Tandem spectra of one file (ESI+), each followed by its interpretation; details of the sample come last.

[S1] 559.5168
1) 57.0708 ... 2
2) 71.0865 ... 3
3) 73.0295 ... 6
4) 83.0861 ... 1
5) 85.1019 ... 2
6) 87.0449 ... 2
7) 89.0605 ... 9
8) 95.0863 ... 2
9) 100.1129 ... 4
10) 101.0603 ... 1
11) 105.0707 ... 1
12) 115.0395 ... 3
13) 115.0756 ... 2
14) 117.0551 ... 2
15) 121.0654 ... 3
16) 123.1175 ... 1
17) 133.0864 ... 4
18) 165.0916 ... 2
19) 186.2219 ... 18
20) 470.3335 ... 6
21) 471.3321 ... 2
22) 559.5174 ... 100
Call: Low-mass fragments fit 115.0395 C5H7O3+, 100.1129 C6H14N+, 95.0863 C7H11+, 89.0605 C4H9O2+, 87.0449 C4H7O2+, 85.1019 C6H13+, 73.0295 C3H5O2+, 71.0865 C5H11+. Commonly read as 89.0605 (polyethylene glycol unit), though other structures fit. Eluted at 16.0 min.

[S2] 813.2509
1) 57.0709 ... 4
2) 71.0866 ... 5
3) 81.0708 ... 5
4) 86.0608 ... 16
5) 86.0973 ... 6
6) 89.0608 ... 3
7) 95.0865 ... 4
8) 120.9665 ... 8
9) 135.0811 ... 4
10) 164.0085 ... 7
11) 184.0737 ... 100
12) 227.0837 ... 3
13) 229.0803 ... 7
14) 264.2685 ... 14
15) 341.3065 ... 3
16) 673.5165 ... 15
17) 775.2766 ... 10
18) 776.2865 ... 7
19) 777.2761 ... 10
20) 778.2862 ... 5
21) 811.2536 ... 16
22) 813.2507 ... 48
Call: Low-mass fragments fit 86.0973 C5H12N+, 86.0608 C4H8NO+, 71.0866 C5H11+. Eluted at 16.0 min.

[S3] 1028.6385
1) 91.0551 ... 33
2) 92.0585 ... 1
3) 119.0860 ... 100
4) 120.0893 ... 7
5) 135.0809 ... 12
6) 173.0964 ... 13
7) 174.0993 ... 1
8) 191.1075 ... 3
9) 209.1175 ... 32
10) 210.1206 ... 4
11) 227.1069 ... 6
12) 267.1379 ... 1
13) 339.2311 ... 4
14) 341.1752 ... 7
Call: Low-mass fragments fit 119.0860 C9H11+, 91.0551 C7H7+. Commonly read as 91.0551 (benzyl or tropylium), though other structures fit. Eluted at 16.0 min.

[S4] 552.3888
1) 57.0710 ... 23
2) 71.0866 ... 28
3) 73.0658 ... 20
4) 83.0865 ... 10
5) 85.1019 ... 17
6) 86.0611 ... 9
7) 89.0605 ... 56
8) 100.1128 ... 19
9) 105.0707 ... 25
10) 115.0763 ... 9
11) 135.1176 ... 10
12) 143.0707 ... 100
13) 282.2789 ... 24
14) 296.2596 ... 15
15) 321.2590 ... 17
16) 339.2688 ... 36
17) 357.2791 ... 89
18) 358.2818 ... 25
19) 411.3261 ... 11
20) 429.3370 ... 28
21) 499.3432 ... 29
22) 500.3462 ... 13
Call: Assigned ions: 499.3432 C31H47O5+, 429.3370 C28H45O3+, 357.2791 C24H37O2+, 282.2789 C18H36NO+, 105.0707 C8H9+, 71.0866 C5H11+. Tentative composition C31H54NO7+. (p = 0.82). Eluted at 16.1 min.

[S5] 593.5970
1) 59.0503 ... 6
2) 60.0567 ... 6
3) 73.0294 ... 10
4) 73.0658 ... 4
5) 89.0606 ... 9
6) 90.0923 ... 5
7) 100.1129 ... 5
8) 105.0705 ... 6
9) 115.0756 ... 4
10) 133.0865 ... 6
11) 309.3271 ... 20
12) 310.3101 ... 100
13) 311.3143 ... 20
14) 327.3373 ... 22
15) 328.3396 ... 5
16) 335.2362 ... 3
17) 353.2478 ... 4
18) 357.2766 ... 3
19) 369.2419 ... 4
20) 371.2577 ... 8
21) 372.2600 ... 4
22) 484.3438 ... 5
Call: Fragment formulas: 327.3373 C20H43N2O+, 310.3101 C20H40NO+. Likely CCCCCCCCCCCCCCCCCC(=O)NCCNC(=O)CCCCCCCCCCCCCCCCC or a close isomer (C38H76N2O2, [M+H]+). (p = 0.71). Eluted at 16.1 min.
Structure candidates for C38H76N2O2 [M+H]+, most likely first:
- 71% CCCCCCCCCCCCCCCCCC(=O)NCCNC(=O)CCCCCCCCCCCCCCCCC
- 29% something else

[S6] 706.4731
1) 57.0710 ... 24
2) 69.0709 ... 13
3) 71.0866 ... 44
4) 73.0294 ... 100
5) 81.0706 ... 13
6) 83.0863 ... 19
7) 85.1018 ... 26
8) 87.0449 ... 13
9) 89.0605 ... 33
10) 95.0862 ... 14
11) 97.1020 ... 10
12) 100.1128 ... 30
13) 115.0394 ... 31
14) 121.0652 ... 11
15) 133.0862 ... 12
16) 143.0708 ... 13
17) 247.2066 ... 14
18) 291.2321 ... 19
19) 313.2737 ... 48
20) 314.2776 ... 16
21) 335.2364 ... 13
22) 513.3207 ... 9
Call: Assigned ions: 313.2737 C19H37O3+, 73.0294 C3H5O2+, 71.0866 C5H11+. Tentative composition C36H68NO12+. (p = 0.70). Eluted at 16.1 min.

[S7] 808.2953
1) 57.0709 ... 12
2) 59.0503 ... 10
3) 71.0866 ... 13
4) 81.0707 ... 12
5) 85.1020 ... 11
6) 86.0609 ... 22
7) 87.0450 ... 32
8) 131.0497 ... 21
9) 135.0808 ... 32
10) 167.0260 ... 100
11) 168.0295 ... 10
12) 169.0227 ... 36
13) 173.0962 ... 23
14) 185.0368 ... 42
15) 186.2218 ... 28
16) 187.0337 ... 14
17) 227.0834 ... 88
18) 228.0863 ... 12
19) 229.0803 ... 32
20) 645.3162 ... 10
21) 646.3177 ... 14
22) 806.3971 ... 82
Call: Low-mass fragments fit 87.0450 C4H7O2+, 86.0609 C4H8NO+, 85.1020 C6H13+, 81.0707 C6H9+, 71.0866 C5H11+, 59.0503 C3H7O+, 57.0709 C4H9+. Eluted at 16.1 min.

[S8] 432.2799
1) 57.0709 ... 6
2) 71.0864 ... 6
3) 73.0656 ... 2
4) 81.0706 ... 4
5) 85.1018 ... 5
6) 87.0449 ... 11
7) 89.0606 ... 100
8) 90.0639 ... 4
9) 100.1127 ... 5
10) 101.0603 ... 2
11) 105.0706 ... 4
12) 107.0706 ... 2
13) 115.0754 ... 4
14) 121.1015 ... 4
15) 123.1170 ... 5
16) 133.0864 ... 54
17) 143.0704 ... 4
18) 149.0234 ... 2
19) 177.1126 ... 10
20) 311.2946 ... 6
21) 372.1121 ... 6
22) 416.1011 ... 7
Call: Main product ions: 133.0864 C6H13O3+, 89.0606 C4H9O2+. [M+NH4]+ of C18H38O10, probably Nonaethylene glycol, OCCOCCOCCOCCOCCOCCOCCOCCOCCO. (p = 0.83). Eluted at 16.1 min.
Structure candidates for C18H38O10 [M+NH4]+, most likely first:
- 83% Nonaethylene glycol, OCCOCCOCCOCCOCCOCCOCCOCCOCCO
- 17% something else

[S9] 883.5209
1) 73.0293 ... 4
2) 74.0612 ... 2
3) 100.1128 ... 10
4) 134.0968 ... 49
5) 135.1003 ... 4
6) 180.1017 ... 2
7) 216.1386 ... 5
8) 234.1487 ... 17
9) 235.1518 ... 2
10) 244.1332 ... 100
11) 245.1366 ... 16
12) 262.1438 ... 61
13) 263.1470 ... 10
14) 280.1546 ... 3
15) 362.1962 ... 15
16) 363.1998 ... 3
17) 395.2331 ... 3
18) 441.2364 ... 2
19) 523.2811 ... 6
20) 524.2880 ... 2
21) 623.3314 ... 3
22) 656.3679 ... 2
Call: Low-mass fragments fit 134.0968 C9H12N+, 100.1128 C6H14N+. Eluted at 16.1 min.

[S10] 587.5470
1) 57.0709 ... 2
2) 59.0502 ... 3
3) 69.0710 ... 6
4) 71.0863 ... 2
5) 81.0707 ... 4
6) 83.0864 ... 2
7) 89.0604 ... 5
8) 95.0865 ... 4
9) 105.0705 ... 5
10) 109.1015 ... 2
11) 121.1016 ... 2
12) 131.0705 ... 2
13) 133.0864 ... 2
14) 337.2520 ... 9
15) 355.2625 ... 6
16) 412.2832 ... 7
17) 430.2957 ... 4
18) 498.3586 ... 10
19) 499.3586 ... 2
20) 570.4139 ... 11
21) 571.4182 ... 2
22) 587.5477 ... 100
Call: Low-mass fragments fit 121.1016 C9H13+, 105.0705 C8H9+, 95.0865 C7H11+, 89.0604 C4H9O2+, 83.0864 C6H11+, 81.0707 C6H9+, 69.0710 C5H9+, 59.0502 C3H7O+. Commonly read as 89.0604 (polyethylene glycol unit), though other structures fit. Eluted at 16.1 min.

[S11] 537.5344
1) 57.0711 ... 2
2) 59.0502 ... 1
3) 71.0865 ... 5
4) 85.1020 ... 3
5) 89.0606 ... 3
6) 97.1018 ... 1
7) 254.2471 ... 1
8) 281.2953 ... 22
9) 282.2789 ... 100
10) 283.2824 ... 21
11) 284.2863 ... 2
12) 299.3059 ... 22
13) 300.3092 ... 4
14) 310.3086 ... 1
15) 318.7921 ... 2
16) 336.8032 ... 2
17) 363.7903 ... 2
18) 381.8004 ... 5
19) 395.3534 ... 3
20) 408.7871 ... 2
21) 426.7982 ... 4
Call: Fragments: 299.3059 C18H39N2O+, 282.2789 C18H36NO+, 281.2953 C18H37N2+. [M+H]+ of C34H68N2O2; a weak lead is N-[2-(hexadecanoylamino)ethyl]hexadecanamide, CCCCCCCCCCCCCCCC(=O)NCCNC(=O)CCCCCCCCCCCCCCC or something close to it. Likely class: Fatty Acyls. (p = 0.65). Eluted at 16.1 min.
Structure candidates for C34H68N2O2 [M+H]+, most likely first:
- 65% N-[2-(hexadecanoylamino)ethyl]hexadecanamide, CCCCCCCCCCCCCCCC(=O)NCCNC(=O)CCCCCCCCCCCCCCC
- 35% something else

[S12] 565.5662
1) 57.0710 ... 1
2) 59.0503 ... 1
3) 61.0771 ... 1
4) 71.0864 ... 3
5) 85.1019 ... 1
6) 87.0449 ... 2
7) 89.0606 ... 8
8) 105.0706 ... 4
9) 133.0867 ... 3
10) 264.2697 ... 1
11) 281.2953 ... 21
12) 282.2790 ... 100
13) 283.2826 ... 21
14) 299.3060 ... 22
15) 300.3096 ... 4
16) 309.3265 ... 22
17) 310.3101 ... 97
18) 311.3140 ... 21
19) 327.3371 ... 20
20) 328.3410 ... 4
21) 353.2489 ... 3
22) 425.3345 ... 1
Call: Fragments: 310.3101 C20H40NO+, 309.3265 C20H41N2+, 299.3060 C18H39N2O+, 282.2790 C18H36NO+. Likely N-[2-(hexadecanoylamino)ethyl]octadecanamide, CCCCCCCCCCCCCCCCCC(=O)NCCNC(=O)CCCCCCCCCCCCCCC or a close isomer (C36H72N2O2, [M+H]+). Likely class: Fatty Acyls. (p = 0.73). Eluted at 16.2 min.
Structure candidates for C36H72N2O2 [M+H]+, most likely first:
- 73% N-[2-(hexadecanoylamino)ethyl]octadecanamide, CCCCCCCCCCCCCCCCCC(=O)NCCNC(=O)CCCCCCCCCCCCCCC
- 27% something else

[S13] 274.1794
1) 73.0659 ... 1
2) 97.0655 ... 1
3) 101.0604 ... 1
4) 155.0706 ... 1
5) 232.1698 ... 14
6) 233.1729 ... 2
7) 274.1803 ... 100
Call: Tentative composition C17H24NO2+. This scan alone may not settle the call. (p = 0.79). Eluted at 16.2 min.

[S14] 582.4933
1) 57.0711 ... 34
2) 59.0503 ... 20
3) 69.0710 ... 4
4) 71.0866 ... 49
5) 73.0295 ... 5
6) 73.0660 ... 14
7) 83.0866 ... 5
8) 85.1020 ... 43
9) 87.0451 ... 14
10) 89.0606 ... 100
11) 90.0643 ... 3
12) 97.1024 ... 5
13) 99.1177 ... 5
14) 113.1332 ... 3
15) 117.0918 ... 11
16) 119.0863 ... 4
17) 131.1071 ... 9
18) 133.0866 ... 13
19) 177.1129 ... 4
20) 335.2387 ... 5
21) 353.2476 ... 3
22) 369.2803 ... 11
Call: Fragments: 85.1020 C6H13+, 71.0866 C5H11+, 57.0711 C4H9+. Likely formula C31H64O8 ([M+NH4]+, ion C31H68NO8+). (p = 0.97). Eluted at 16.2 min.
Structure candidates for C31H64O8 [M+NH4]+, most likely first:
- 9% CCCCCCCCCCCCOCC(C)OCC(C)OCC(C)OCC(C)OCC(C)OCCOCCO
- 4% CCCCCCCCCCCCCOCC(C)OCC(C)OCC(C)OCC(C)OCCOCCOCCO
- 87% something else

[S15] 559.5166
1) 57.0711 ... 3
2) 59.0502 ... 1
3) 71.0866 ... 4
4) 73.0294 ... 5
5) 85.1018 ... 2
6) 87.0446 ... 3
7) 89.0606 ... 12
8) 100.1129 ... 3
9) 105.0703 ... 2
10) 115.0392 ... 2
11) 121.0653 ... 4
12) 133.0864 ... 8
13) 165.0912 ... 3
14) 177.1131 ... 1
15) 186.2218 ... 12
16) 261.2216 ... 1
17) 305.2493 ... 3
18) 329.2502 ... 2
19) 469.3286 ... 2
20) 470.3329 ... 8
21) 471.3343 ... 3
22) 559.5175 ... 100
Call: [M+Na]+ of C34H68N2O2; a weak lead is N-[2-(hexadecanoylamino)ethyl]hexadecanamide, CCCCCCCCCCCCCCCC(=O)NCCNC(=O)CCCCCCCCCCCCCCC or something close to it. Another ion of the same compound would help confirm this. (p = 0.53). Eluted at 16.2 min.

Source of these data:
Organism: Fusarium fujikuroi
Instrument: Q Exactive
Study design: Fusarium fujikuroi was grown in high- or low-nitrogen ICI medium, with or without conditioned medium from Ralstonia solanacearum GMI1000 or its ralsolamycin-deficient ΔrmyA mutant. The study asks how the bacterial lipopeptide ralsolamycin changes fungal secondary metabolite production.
This injection: material: culture extract; medium: high-nitrogen ICI medium (60 mM NH4NO3); treatment: conditioned medium of R. solanacearum ΔrmyA mutant (no ralsolamycin)
Study: Fusarium
